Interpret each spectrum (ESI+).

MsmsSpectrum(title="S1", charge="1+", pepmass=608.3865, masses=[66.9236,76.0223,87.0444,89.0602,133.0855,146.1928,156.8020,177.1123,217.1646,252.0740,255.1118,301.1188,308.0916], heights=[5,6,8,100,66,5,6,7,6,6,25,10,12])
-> Low-mass fragments fit 89.0602 C4H9O2+, 87.0444 C4H7O2+. Often a marker: 89.0602 (polyethylene glycol unit); isomers are possible. It comes off at 3.6 min.

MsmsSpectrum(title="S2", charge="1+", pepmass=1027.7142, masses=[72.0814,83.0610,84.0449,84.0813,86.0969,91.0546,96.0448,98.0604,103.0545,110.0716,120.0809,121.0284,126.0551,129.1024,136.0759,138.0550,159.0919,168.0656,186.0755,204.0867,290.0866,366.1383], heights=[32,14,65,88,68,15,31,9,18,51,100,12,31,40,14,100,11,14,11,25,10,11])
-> Low-mass fragments fit 159.0919 C10H11N2+, 136.0759 C8H10NO+, 129.1024 C6H13N2O+, 120.0809 C8H10N+, 110.0716 C5H8N3+, 103.0545 C8H7+, 98.0604 C5H8NO+, 96.0448 C5H6NO+, 91.0546 C7H7+, 86.0969 C5H12N+, 84.0813 C5H10N+, 84.0449 C4H6NO+, 83.0610 C4H7N2+, 72.0814 C4H10N+. Often a marker: 120.0809 (phenylalanine immonium), 110.0716 (histidine immonium), 91.0546 (benzyl or tropylium); isomers are possible. It comes off at 5.2 min.

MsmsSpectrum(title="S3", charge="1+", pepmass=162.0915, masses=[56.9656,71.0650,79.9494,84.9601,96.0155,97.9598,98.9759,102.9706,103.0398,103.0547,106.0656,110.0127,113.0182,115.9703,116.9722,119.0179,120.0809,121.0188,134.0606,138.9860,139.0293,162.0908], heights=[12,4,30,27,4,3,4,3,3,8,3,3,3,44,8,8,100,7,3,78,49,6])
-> Tentative composition C10H12NO+. May be an in-source fragment. Much of the strong signal is not assigned to this ion. It comes off at 3.3 min.

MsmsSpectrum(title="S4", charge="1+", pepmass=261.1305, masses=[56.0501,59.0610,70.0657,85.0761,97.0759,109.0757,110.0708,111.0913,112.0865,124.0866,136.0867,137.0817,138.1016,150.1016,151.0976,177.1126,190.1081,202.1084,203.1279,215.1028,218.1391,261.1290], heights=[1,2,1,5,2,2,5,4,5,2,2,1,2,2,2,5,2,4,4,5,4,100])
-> Low-mass fragments fit 136.0867 C7H10N3+, 124.0866 C6H10N3+, 112.0865 C5H10N3+, 111.0913 C6H11N2+, 109.0757 C6H9N2+, 97.0759 C5H9N2+, 85.0761 C4H9N2+, 59.0610 C2H7N2+, 56.0501 C3H6N+. It comes off at 11.4 min.

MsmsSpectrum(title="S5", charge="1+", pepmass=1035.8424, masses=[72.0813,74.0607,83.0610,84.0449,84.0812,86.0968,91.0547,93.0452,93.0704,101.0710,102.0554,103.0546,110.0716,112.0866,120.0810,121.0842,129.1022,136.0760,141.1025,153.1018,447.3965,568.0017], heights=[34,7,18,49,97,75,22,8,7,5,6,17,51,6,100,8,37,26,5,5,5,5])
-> Low-mass fragments fit 141.1025 C7H13N2O+, 136.0760 C8H10NO+, 120.0810 C8H10N+, 112.0866 C5H10N3+, 110.0716 C5H8N3+, 103.0546 C8H7+, 102.0554 C4H8NO2+, 101.0710 C4H9N2O+, 93.0704 C7H9+, 93.0452 C5H5N2+, 91.0547 C7H7+, 86.0968 C5H12N+, 84.0812 C5H10N+, 84.0449 C4H6NO+, 83.0610 C4H7N2+, 74.0607 C3H8NO+, 72.0813 C4H10N+. Often a marker: 136.0760 (tyrosine immonium), 120.0810 (phenylalanine immonium), 110.0716 (histidine immonium); isomers are possible. It comes off at 5.0 min.

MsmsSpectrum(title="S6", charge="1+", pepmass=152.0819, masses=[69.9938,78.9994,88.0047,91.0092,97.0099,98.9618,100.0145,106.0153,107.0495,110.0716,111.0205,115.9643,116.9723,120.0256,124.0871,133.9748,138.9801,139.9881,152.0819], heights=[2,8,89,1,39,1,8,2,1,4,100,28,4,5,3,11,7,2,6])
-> Tentative composition C7H10N3O+. The call may need more than this one scan. Much of the strong signal is not assigned to this ion. It comes off at 8.9 min.

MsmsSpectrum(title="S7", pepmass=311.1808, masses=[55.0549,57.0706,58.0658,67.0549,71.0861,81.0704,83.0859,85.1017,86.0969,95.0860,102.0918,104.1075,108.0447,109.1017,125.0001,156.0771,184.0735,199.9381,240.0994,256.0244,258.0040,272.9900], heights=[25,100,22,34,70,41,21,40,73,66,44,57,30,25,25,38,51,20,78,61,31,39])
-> Tentative formulas, best first: C12H27N2O7+, score 0.23. Low-mass fragments fit 156.0771 C6H10N3O2+, 109.1017 C8H13+, 108.0447 C6H6NO+, 104.1075 C5H14NO+, 102.0918 C5H12NO+, 95.0860 C7H11+, 86.0969 C5H12N+, 85.1017 C6H13+, 83.0859 C6H11+, 81.0704 C6H9+, 71.0861 C5H11+, 67.0549 C5H7+, 58.0658 C3H8N+, 57.0706 C4H9+, 55.0549 C4H7+. Often a marker: 104.1075 (choline); isomers are possible. It comes off at 7.1 min.

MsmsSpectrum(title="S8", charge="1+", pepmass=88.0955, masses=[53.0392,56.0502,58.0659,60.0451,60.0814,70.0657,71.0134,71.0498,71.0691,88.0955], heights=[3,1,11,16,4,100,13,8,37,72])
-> Not annotated. It comes off at 11.2 min.

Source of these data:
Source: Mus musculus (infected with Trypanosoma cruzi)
MS platform: Q Exactive
Study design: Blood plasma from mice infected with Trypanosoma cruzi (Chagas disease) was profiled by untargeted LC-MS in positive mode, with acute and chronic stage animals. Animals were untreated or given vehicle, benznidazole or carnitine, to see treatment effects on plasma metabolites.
Sample: latitude and longitude as deposited: 35.19 N, 97.44 W; treatment: untreated; health: acute Chagas disease; extract: methanol (100%); material: blood plasma; method: polar C18, positive mode, Q Exactive
Study: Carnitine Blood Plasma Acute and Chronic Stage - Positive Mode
